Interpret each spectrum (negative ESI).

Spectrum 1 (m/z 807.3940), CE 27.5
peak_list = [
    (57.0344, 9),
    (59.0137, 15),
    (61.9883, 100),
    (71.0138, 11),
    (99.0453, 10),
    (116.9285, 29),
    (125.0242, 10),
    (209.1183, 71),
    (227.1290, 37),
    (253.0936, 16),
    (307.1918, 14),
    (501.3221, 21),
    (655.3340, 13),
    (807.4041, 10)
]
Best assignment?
Low-mass fragments fit 125.0242 C6H5O3-, 99.0453 C5H7O2-, 71.0138 C3H3O2-, 59.0137 C2H3O2-, 57.0344 C3H5O-.

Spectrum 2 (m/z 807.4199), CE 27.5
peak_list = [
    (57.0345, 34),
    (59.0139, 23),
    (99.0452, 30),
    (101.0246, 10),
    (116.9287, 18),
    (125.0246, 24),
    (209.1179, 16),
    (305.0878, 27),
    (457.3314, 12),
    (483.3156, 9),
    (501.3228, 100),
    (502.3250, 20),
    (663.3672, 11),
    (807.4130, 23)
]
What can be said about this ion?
Low-mass fragments fit 125.0246 C6H5O3-, 101.0246 C4H5O3-, 99.0452 C5H7O2-, 59.0139 C2H3O2-, 57.0345 C3H5O-.

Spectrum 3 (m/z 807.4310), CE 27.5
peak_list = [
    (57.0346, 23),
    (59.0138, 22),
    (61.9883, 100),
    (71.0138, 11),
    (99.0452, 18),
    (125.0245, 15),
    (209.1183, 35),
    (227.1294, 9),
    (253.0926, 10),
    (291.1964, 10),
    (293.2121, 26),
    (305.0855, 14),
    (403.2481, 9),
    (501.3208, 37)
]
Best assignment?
Low-mass fragments fit 125.0245 C6H5O3-, 99.0452 C5H7O2-, 71.0138 C3H3O2-, 59.0138 C2H3O2-, 57.0346 C3H5O-.

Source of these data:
Source given for the study: Schisandra chinensis
MS platform: Q Exactive
Dataset: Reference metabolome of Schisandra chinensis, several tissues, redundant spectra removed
